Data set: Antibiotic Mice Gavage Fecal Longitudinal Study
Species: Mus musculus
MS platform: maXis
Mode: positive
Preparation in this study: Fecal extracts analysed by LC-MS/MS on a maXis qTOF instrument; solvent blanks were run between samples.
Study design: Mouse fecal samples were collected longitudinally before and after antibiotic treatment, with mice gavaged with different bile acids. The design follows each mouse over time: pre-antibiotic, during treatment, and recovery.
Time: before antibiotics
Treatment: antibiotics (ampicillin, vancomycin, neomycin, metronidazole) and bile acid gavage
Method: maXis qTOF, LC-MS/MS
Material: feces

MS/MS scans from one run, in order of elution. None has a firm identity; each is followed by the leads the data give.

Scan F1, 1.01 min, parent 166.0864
strong (>30%): 91.053 103.055
medium (5-30%): 92.055 93.069 102.049 104.056 117.060 118.065 120.082
weak (<5%): 103.012
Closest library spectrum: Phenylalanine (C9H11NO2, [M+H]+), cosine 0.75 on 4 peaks; too weak to name it. Candidate ion formulas, none certain: C9H12NO2+ (score 0.76, explains 47%). The first would be C9H11NO2 as [M+H]+. Under C9H12NO2+: peaks explained: 118.065 C8H8N+, 103.055 C8H7+, 93.069 C7H9+, 91.053 C7H7+. Neutral losses: CH2O2 to 120.082.

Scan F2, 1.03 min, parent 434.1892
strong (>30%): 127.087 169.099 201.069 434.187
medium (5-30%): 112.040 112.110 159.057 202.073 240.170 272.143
Ion formula probably C17H32N5O4S2+. (p = 0.53).
Peak formulas, by exact mass: m/z 127.087 C6H11N2O+; m/z 240.170 C12H22N3O2+; m/z 272.143 C12H22N3O2S+; m/z 434.187 precursor

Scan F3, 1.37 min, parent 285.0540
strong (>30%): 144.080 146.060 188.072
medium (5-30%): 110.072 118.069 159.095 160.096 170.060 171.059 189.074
Likely 3-(1H-indol-3-yl)-2-(sulfoamino)propanoic acid, O=C(O)C(Cc1c[nH]c2ccccc12)NS(=O)(=O)O (C11H12N2O5S, [M+H]+). (p = 0.70).
Peak formulas, by exact mass: m/z 144.080 C10H10N+; m/z 146.060 C9H8NO+; m/z 171.059 C7H11N2OS+
Ranked candidates for C11H12N2O5S [M+H]+: 3-(1H-indol-3-yl)-2-(sulfoamino)propanoic acid, O=C(O)C(Cc1c[nH]c2ccccc12)NS(=O)(=O)O: 0.70; none of these: 0.30

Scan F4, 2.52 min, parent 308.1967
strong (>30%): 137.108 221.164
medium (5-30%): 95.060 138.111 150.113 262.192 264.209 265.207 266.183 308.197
Ion C16H26N3O3+, likely [M+H]+ of C16H25N3O3; structure open. A better scan would help confirm this. (p = 0.84).
Peak formulas, by exact mass: m/z 95.060 C5H7N2+; m/z 137.108 C8H13N2+; m/z 150.113 C6H16NO3+; m/z 221.164 C13H21N2O+ (loss of C3H5NO2); m/z 262.192 C15H24N3O+ (loss of CH2O2); m/z 308.197 precursor

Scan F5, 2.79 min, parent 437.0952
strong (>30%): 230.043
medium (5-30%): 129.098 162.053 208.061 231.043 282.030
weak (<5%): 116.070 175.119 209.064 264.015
Ion formula probably C20H18N2NaO8+. (p = 0.87).
Peak formulas, by exact mass: m/z 116.070 C5H10NO2+; m/z 208.061 C10H10NO4+; m/z 230.043 C10H9NNaO4+; m/z 264.015 C11H6NO7+

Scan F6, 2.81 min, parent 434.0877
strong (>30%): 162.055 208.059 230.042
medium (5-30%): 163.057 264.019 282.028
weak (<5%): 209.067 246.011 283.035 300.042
Candidate ion formulas, none certain: C15H20N3O10S+ (score 0.09, explains 95%).

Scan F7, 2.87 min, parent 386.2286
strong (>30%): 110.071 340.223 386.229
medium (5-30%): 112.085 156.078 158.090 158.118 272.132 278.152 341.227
Ion formula probably C18H32N3O6+. Class: Carboxylic acids and derivatives. A better scan would help confirm this. (p = 0.87).
Peak formulas, by exact mass: m/z 110.071 C5H8N3+; m/z 158.118 C8H16NO2+; m/z 278.152 C16H22O4+•; m/z 340.223 C17H30N3O4+ (loss of CH2O2); m/z 386.229 precursor

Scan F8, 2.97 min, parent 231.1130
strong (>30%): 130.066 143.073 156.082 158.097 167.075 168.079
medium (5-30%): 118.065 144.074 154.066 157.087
[M+H]+ of C13H14N2O2; a weak lead is Tetrahydroharman-3-carboxylic acid, CC1NC(C(=O)O)Cc2c1[nH]c1ccccc21 or something close to it. Class: Harmala alkaloids. A better scan would help confirm this. (p = 0.63).
Peak formulas, by exact mass: m/z 118.065 C8H8N+; m/z 143.073 C10H9N+•; m/z 154.066 C11H8N+ (loss of C2H7NO2); m/z 158.097 C11H12N+ (loss of C2H3NO2)
Ranked candidates for C13H14N2O2 [M+H]+: Tetrahydroharman-3-carboxylic acid, CC1NC(C(=O)O)Cc2c1[nH]c1ccccc21: 0.44; CC1c2c([nH]c3ccccc23)CNC1C(=O)O: 0.05; CC1NCC(C(=O)O)c2c1[nH]c1ccccc21: 0.04; none of these: 0.47

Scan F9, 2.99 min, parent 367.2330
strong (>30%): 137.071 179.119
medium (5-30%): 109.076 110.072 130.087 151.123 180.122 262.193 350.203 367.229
Ion formula probably C18H31N4O4+. (p = 0.54).
Peak formulas, by exact mass: m/z 109.076 C6H9N2+; m/z 110.072 C5H8N3+; m/z 137.071 C7H9N2O+; m/z 151.123 C9H15N2+; m/z 179.119 C10H15N2O+

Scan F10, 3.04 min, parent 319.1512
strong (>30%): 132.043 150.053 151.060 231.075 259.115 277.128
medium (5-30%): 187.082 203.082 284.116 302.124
Ion C14H19N6O3+, likely [M+H]+ of C14H18N6O3; structure open. (p = 0.76).
Peak formulas, by exact mass: m/z 132.043 C8H6NO+; m/z 150.053 C6H6N4O+•; m/z 187.082 C6H11N4O3+; m/z 203.082 C11H11N2O2+; m/z 231.075 C12H11N2O3+ (loss of C2H8N4); m/z 277.128 C13H17N4O3+ (loss of CH2N2); m/z 302.124 C14H16N5O3+ (loss of NH3)

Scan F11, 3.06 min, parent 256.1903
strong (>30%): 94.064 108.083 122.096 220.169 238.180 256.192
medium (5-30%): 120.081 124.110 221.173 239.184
Ion C14H26NO3+, likely [M+H]+ of C14H25NO3; structure open. (p = 0.88).
Peak formulas, by exact mass: m/z 120.081 C8H10N+; m/z 122.096 C8H12N+; m/z 220.169 C14H22NO+ (loss of 2 H2O); m/z 238.180 C14H24NO2+ (loss of H2O); m/z 256.192 precursor

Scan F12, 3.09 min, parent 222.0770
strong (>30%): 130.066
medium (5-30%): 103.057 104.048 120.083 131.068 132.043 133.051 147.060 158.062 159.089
Ion C11H12NO4+, likely [M+H]+ of C11H11NO4; structure open. A better scan would help confirm this. (p = 0.92).
Peak formulas, by exact mass: m/z 130.066 C9H8N+ (loss of C2H4O4)

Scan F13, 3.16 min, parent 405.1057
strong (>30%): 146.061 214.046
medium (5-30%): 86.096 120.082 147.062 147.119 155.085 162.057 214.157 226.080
Composition C20H18N2NaO6+; not identified further. This ion alone may not settle the call.

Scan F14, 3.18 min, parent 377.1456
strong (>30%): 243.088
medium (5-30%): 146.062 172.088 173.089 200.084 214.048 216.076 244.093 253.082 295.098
Tentatively Riboflavin, Cc1cc2nc3c(=O)[nH]c(=O)nc-3n(CC(O)C(O)C(O)CO)c2cc1C (C17H20N4O6, [M+H]+). (p = 0.69).
Peak formulas, by exact mass: m/z 200.084 C13H12O2+•; m/z 216.076 C11H10N3O2+; m/z 253.082 C11H13N2O5+
Ranked candidates for C17H20N4O6 [M+H]+: Riboflavin, Cc1cc2nc3c(=O)[nH]c(=O)nc-3n(CC(O)C(O)C(O)CO)c2cc1C: 0.69; Cc1cc2nc3[nH]c(=O)n(CC(O)C(O)C(O)CO)c(=O)c3nc2cc1C: 0.05; Cc1cc2nc(-c3nnco3)c(=O)n(CC(O)C(O)C(O)CO)c2cc1C: 0.05; Cc1cccc2c1nc1c(=O)n(C)c(=O)nc-1n2CC(O)C(O)C(O)CO: 0.04; none of these: 0.17

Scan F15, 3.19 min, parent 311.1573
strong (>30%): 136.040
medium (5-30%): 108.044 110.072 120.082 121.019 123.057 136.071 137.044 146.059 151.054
Fragments with one fitting formula: 120.082 C8H10N+.

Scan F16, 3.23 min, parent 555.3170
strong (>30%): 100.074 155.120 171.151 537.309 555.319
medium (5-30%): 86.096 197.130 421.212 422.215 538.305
Fragments with one fitting formula: 86.096 C5H12N+.

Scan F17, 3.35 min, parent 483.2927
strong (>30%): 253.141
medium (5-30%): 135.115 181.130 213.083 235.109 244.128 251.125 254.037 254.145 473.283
Composition C24H44NaO8+; not identified further. A better scan would help confirm this. (p = 0.93).
Peak formulas, by exact mass: m/z 251.125 C12H20NaO4+; m/z 253.141 C12H22NaO4+

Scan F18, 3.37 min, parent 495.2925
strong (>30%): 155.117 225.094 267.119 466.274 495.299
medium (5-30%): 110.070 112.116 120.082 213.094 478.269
Ion formula probably C28H39N4O4+. A better scan would help confirm this.

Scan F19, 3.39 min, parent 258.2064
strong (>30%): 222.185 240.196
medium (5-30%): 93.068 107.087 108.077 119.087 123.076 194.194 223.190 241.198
Ion C14H28NO3+, likely [M+H]+ of C14H27NO3; structure open. (p = 0.76).
Peak formulas, by exact mass: m/z 222.185 C14H24NO+ (loss of 2 H2O); m/z 240.196 C14H26NO2+ (loss of H2O)

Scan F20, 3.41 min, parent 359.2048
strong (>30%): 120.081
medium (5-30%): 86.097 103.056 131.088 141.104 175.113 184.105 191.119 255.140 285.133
Fragments with one fitting formula: 120.081 C8H10N+, 86.097 C5H12N+.

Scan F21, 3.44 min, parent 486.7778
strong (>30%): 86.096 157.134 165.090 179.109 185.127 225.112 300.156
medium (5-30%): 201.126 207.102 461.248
Fragments with one fitting formula: 157.134 C8H17N2O+, 86.096 C5H12N+.

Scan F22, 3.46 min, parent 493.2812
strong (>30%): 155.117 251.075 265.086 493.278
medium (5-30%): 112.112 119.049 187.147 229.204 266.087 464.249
Ion formula probably C28H37N4O4+. A better scan would help confirm this. (p = 0.72).
Peak formulas, by exact mass: m/z 112.112 C7H14N+; m/z 119.049 C8H7O+; m/z 155.117 C8H15N2O+; m/z 187.147 C14H19+; m/z 265.086 C17H13O3+; m/z 493.278 precursor
Ranked candidates for C28H36N4O4 [M+H]+: O=C1C2c3cc(ccc3OC2c2ccc(O)cc2)C2CC(O)=NCCCN1CCCCNCCCN2: 0.23; O=C1CC2NCCCCNCCCN(CCCN1)C(=O)C1c3cc2ccc3OC1c1ccc(O)cc1: 0.05; O=C1CC2NCCCNCCCCN(CCCN1)C(=O)C=Cc1ccc(O)c(c1)Oc1ccc2cc1: 0.05; O=C1CC2NCCCNCCCCN(CCCN1)C(=O)C1c3c(cccc32)OC1c1ccc(O)cc1: 0.04; none of these: 0.63

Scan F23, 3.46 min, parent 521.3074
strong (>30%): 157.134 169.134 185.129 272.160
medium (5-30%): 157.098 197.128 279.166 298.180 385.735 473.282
Fragments with one fitting formula: 157.134 C8H17N2O+.

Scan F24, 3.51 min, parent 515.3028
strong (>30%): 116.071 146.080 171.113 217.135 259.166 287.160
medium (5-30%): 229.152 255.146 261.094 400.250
Fragments with one fitting formula: 146.080 C6H12NO3+, 116.071 C5H10NO2+.

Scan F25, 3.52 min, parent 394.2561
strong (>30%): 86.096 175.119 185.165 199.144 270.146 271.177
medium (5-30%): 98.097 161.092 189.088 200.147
Fragments with one fitting formula: 98.097 C6H12N+, 86.096 C5H12N+.

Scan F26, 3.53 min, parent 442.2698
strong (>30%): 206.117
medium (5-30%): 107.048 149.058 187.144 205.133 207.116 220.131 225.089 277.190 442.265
Ion C25H36N3O4+, likely [M+H]+ of C25H35N3O4; structure open. Class: Phenols. (p = 0.82).
Peak formulas, by exact mass: m/z 107.048 C7H7O+; m/z 187.144 C9H19N2O2+; m/z 205.133 C12H17N2O+; m/z 206.117 C12H16NO2+; m/z 207.116 C16H15+; m/z 277.190 C16H25N2O2+; m/z 442.265 precursor
Ranked candidates for C25H35N3O4 [M+H]+: O=C(CCc1ccc(O)cc1)NCCCCNCCCNC(=O)CCc1ccc(O)cc1 (in silico): 0.09; NCCCCN(CCCNC(=O)CCc1ccc(O)cc1)C(=O)CCc1ccc(O)cc1 (in silico): 0.08; none of these: 0.83

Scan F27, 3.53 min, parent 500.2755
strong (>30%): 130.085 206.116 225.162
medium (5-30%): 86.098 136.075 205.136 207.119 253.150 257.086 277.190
Ion formula probably C27H38N3O6+. (p = 0.80).
Peak formulas, by exact mass: m/z 130.085 C6H12NO2+; m/z 136.075 C8H10NO+; m/z 206.116 C12H16NO2+; m/z 277.190 C16H25N2O2+
Ranked candidates for C27H37N3O6 [M+H]+: O=C(CO)NCCCCN(CCCNC(=O)CCc1ccc(O)cc1)C(=O)CCc1ccc(O)cc1 (in silico): 0.13; none of these: 0.87

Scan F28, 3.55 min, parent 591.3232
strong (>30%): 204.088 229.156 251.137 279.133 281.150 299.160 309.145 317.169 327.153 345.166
Ion C26H47N4O11+, likely [M+H]+ of C26H46N4O11; structure open. (p = 0.74).
Peak formulas, by exact mass: m/z 204.088 C11H12N2O2+•; m/z 229.156 C11H21N2O3+; m/z 279.133 C14H19N2O4+; m/z 281.150 C14H21N2O4+; m/z 299.160 C14H23N2O5+; m/z 309.145 C15H21N2O5+; m/z 317.169 C14H25N2O6+; m/z 345.166 C15H25N2O7+

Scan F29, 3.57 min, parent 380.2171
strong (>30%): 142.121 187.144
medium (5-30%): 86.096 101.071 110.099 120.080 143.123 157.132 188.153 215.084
Ion C19H30N3O5+, likely [M+H]+ of C19H29N3O5; structure open. (p = 0.81).
Peak formulas, by exact mass: m/z 86.096 C5H12N+; m/z 101.071 C4H9N2O+; m/z 142.121 C8H16NO+; m/z 187.144 C9H19N2O2+
Ranked candidates for C19H29N3O5 [M+H]+: Thr-Ile-Phe, CCC(C)C(NC(=O)C(N)C(C)O)C(=O)NC(Cc1ccccc1)C(=O)O: 0.15; Thr-Leu-Phe, CC(C)CC(NC(=O)C(N)C(C)O)C(=O)NC(Cc1ccccc1)C(=O)O: 0.08; CC(C)CC(NC(=O)C(N)CCO)C(=O)NC(Cc1ccccc1)C(=O)O (in silico): 0.03; none of these: 0.74

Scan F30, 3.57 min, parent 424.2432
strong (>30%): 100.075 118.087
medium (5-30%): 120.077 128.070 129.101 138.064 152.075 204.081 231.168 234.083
Fragments with one fitting formula: 118.087 C5H12NO2+.

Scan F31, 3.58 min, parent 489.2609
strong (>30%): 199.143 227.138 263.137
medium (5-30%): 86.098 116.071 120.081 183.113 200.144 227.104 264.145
Fragments with one fitting formula: 120.081 C8H10N+, 116.071 C5H10NO2+.

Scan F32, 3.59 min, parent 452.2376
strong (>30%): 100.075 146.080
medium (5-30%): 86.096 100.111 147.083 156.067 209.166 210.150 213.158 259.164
Ion C22H34N3O7+, likely [M+H]+ of C22H33N3O7; structure open. Class: Carboxylic acids and derivatives. A better scan would help confirm this. (p = 0.83).
Peak formulas, by exact mass: m/z 86.096 C5H12N+; m/z 100.075 C5H10NO+; m/z 100.111 C6H14N+; m/z 146.080 C6H12NO3+; m/z 209.166 C12H21N2O+; m/z 210.150 C12H20NO2+; m/z 213.158 C11H21N2O2+; m/z 259.164 C12H23N2O4+

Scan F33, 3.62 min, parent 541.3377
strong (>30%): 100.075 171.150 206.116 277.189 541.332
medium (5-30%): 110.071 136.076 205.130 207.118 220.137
Fragments with one fitting formula: 171.150 C9H19N2O+, 136.076 C8H10NO+.

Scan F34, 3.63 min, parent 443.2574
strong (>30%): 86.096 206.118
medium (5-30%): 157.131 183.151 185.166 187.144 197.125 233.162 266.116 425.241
Fragments with one fitting formula: 86.096 C5H12N+.
